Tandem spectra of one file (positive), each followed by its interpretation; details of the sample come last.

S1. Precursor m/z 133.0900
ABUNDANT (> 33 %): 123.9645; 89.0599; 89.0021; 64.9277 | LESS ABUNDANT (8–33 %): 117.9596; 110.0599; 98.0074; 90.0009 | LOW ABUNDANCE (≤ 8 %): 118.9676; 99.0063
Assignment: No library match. No confident formula. It comes off at 11.7 min.

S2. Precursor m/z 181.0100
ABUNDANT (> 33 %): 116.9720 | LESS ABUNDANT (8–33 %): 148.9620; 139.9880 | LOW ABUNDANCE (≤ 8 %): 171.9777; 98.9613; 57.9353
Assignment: Reads as inorganic or metal-containing ion. It comes off at 11.0 min.

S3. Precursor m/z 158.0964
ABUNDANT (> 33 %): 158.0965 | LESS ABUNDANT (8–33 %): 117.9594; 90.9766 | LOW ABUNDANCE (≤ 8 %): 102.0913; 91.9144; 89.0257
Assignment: Reads as inorganic or metal-containing ion. A better scan would help confirm this. It comes off at 11.5 min.

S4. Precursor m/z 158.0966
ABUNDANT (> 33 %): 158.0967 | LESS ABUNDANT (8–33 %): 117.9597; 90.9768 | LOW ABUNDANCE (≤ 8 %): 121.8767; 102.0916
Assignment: Reads as inorganic or metal-containing ion. A better scan would help confirm this. It comes off at 11.0 min.

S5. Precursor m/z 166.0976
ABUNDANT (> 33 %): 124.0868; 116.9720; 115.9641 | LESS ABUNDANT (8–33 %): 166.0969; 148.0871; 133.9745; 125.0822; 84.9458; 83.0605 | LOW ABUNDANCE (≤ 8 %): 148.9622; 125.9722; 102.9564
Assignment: The ion is C8H12N3O+. A better scan would help confirm this. Much of the strong signal is not assigned to this ion. It comes off at 11.5 min.

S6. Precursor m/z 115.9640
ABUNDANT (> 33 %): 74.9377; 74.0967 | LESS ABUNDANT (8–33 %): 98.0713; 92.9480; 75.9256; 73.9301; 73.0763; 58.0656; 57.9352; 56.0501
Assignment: Reads as inorganic or metal-containing ion. It comes off at 11.2 min.

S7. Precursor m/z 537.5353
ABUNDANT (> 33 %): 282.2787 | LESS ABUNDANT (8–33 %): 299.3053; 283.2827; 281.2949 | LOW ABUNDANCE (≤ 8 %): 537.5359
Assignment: [M+H]+ of C34H68N2O2; a weak lead is N-[2-(hexadecanoylamino)ethyl]hexadecanamide, CCCCCCCCCCCCCCCC(=O)NCCNC(=O)CCCCCCCCCCCCCCC or something close to it. It comes off at 11.2 min.
Peak assignments: m/z 281.2949 C18H37N2+; m/z 282.2787 C18H36NO+; m/z 299.3053 C18H39N2O+; m/z 537.5359 precursor
Candidates for C34H68N2O2 [M+H]+, with the chance of each: N-[2-(hexadecanoylamino)ethyl]hexadecanamide, CCCCCCCCCCCCCCCC(=O)NCCNC(=O)CCCCCCCCCCCCCCC, p=68%; other, p=32%

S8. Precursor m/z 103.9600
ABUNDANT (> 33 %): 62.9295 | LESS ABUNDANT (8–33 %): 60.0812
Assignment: Reads as inorganic or metal-containing ion. A better scan would help confirm this. It comes off at 11.5 min.

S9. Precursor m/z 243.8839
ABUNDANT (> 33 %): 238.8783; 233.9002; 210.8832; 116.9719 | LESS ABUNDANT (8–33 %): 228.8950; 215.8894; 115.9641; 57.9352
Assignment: Reads as inorganic or metal-containing ion. It comes off at 11.5 min.

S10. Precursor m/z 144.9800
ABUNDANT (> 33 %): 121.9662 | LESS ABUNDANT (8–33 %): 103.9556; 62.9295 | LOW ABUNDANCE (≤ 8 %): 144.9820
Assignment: Reads as inorganic or metal-containing ion. A better scan would help confirm this. It comes off at 11.4 min.

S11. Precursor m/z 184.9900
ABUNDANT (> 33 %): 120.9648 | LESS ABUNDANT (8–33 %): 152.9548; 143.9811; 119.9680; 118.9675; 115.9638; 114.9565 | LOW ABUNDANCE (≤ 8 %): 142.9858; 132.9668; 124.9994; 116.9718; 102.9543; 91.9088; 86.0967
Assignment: Reads as inorganic or metal-containing ion. It comes off at 11.1 min.

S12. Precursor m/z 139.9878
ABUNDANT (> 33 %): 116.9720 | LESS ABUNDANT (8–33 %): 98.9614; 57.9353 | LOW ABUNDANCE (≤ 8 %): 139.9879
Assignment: Reads as inorganic or metal-containing ion. It comes off at 11.4 min.

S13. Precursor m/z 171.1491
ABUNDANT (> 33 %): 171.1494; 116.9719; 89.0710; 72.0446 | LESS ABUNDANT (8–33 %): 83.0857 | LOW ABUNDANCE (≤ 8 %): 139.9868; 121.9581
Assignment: Tentatively 3-Cyclohexyl-1,1-dimethylurea, CN(C)C(=O)NC1CCCCC1 (C9H18N2O, [M+H]+). It comes off at 11.4 min.
Peak assignments: m/z 72.0446 C3H6NO+ (loss of C6H13N); m/z 83.0857 C6H11+ (loss of C3H8N2O); m/z 89.0710 C3H9N2O+ (loss of C6H10); m/z 171.1494 precursor
Candidates for C9H18N2O [M+H]+, with the chance of each: 3-Cyclohexyl-1,1-dimethylurea, CN(C)C(=O)NC1CCCCC1, p=57%; other, p=43%

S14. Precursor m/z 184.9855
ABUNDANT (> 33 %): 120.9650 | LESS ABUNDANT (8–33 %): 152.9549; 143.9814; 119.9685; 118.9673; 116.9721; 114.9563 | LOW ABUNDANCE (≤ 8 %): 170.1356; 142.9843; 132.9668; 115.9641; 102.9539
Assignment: Reads as inorganic or metal-containing ion. It comes off at 11.6 min.

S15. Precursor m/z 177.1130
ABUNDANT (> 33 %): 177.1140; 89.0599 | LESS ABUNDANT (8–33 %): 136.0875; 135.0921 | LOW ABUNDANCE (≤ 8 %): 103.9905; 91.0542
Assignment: Ion formula probably C9H13N4+. A better scan would help confirm this. It comes off at 11.7 min.

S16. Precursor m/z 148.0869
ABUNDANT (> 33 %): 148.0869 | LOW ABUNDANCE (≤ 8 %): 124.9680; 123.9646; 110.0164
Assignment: The ion is C8H10N3+. A better scan would help confirm this. It comes off at 11.3 min.

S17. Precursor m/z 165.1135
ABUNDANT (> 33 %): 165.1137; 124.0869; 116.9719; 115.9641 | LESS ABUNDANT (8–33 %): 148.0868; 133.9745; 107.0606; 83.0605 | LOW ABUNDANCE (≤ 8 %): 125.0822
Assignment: Ion formula probably C8H13N4+. Much of the strong signal is not assigned to this ion. It comes off at 11.2 min.

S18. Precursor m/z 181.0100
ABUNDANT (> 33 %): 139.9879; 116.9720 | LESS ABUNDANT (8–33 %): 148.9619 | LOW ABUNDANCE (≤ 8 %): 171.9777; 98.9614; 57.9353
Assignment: Reads as inorganic or metal-containing ion. It comes off at 11.5 min.

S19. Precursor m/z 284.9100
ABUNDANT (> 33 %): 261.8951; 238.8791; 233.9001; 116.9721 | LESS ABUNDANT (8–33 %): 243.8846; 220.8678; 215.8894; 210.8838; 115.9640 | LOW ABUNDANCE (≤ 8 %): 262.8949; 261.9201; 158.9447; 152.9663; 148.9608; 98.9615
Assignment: Reads as inorganic or metal-containing ion. It comes off at 11.5 min.

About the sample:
Species: Mus musculus
Acquired on: Q Exactive
Preparation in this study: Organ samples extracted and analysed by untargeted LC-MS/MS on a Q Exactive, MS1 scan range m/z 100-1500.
Material: heart
Sex: female
Project: ABX 3D Mouse Plates 22-28
Accession: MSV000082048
